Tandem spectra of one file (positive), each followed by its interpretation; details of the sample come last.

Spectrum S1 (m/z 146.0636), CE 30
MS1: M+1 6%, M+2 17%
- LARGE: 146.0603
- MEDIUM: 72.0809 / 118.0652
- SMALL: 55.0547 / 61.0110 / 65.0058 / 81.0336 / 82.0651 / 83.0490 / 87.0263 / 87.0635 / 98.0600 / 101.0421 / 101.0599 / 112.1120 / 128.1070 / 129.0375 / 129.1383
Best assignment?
Precursor loses CH3NO to 101.0421, CH4S to 98.0600. Low-mass fragments fit 98.0600 C5H8NO+, 83.0490 C5H7O+, 82.0651 C5H8N+, 72.0809 C4H10N+, 55.0547 C4H7+. No formula scored well. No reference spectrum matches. It comes off at 6.6 min.

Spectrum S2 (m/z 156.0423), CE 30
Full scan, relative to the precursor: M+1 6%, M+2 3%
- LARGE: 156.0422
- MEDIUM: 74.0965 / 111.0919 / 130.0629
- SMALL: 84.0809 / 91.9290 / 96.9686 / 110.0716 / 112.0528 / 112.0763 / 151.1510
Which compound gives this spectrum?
No formula scored well. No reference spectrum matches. It comes off at 6.8 min.

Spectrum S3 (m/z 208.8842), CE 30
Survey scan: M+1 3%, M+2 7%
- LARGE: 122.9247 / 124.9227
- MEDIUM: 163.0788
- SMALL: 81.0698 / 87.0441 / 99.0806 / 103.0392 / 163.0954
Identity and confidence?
Likely inorganic or metal-containing ion. It comes off at 6.8 min.

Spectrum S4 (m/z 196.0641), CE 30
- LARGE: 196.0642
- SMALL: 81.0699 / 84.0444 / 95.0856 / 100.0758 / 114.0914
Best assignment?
Likely MES, O=S(=O)(O)CCN1CCOCC1 or a close isomer (C6H13NO4S, [M+H]+). The spectrum may be mixed. It comes off at 6.7 min.
Structure candidates for C6H13NO4S [M+H]+, most likely first: MES, O=S(=O)(O)CCN1CCOCC1 (0.47) | something else (0.53)

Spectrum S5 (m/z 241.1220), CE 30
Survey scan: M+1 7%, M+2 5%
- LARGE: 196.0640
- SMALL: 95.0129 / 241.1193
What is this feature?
Precursor loses C2H7N to 196.0640. The ion is C8H21N2O4S+. A better scan would help confirm this. It comes off at 6.6 min.

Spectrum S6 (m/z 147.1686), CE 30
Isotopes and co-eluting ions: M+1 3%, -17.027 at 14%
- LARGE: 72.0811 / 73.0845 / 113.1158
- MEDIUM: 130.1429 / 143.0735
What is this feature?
Precursor loses NH3 to 130.1429. The ion is C7H20N3+. What was isolated is the M+1 isotope of that ion. It comes off at 6.8 min.

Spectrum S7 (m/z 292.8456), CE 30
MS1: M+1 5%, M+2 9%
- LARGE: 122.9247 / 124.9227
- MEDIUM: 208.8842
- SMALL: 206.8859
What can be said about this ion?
Likely inorganic or metal-containing ion. It comes off at 6.8 min.

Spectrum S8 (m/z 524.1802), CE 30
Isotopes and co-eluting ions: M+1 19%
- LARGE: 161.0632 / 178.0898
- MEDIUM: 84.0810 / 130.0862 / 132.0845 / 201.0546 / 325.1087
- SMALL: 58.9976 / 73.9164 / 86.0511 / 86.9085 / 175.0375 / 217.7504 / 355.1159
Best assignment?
Low-mass fragments fit 130.0862 C6H12NO2+, 84.0810 C5H10N+. No formula scored well. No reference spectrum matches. It comes off at 6.7 min.

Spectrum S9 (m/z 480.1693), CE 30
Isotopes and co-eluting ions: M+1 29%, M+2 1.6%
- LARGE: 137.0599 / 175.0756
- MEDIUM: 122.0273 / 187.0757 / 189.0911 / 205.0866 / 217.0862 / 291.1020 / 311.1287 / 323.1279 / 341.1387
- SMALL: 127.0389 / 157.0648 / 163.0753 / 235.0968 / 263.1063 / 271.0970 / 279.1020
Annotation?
Peaks explained: 341.1387 C20H21O5+, 187.0757 C12H11O2+, 175.0756 C11H11O2+, 137.0599 C8H9O2+. Likely formula C23H29NO8S ([M+H]+, ion C23H30NO8S+). It comes off at 6.6 min.
Structure candidates for C23H29NO8S [M+H]+, most likely first: COc1cc(C2OCC(C(SCC(N)C(=O)O)c3ccc(O)c(OC)c3)C2CO)ccc1O (in silico) (0.16) | something else (0.84)

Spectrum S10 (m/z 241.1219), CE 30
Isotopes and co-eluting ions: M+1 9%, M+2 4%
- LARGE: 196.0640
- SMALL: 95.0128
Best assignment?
Precursor loses C2H7N to 196.0640. The ion is C8H21N2O4S+. A better scan would help confirm this. It comes off at 6.7 min.

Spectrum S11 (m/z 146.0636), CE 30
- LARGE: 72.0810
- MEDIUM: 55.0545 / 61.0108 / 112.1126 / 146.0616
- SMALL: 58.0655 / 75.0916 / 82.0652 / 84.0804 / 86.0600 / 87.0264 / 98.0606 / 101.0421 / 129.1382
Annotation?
Peaks explained: 87.0264 C4H7S+, 72.0810 C4H10N+, 61.0108 C2H5S+, 55.0545 C4H7+. Likely formula C6H11NOS ([M+H]+, ion C6H12NOS+). The spectrum may be mixed. It comes off at 6.7 min.
Structure candidates for C6H11NOS [M+H]+, most likely first: 2-propan-2-yl-1,3-thiazolidin-4-one, CC(C)C1NC(=O)CS1 (0.07) | 6,6-dimethylthiomorpholin-3-one, CC1(C)CNC(=O)CS1 (0.05) | 2-propyl-1,3-thiazolidin-4-one, CCCC1NC(=O)CS1 (0.04) | something else (0.84)

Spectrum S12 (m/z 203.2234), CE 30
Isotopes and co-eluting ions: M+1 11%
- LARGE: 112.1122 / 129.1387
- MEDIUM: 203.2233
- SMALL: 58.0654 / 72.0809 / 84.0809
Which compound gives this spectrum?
Assigned ions: 129.1387 C7H17N2+, 84.0809 C5H10N+, 72.0809 C4H10N+, 58.0654 C3H8N+. Likely formula C10H26N4 ([M+H]+, ion C10H27N4+). Likely class: Organonitrogen compounds. It comes off at 6.7 min.
Structure candidates for C10H26N4 [M+H]+, most likely first: Spermine, NCCCNCCCCNCCCN (0.30) | something else (0.70)

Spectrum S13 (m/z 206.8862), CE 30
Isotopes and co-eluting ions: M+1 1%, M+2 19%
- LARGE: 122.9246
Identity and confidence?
Likely inorganic or metal-containing ion. A better scan would help confirm this. It comes off at 6.8 min.

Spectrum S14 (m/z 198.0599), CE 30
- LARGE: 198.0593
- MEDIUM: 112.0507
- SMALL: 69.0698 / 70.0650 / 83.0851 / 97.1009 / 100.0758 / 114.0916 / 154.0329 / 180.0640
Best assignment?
Low-mass fragments fit 100.0758 C5H10NO+, 70.0650 C4H8N+, 69.0698 C5H9+. No formula scored well. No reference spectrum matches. The spectrum may be mixed. It comes off at 6.6 min.

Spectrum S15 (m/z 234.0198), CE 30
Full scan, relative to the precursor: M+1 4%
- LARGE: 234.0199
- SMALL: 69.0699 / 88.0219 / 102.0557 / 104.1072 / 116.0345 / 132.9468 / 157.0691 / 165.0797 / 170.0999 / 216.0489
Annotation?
The ion is C6H13KNO4S+. This ion alone may not settle the call. It comes off at 6.7 min.

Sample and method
Organism: Arabidopsis thaliana
Mass spectrometer: Thermo Q Exactive HF hybrid Orbitrap
Material: plant tissue
Method: HILIC amide, positive mode
Dataset: Arabidopsis Nit1 knockout metabolomics
Accession: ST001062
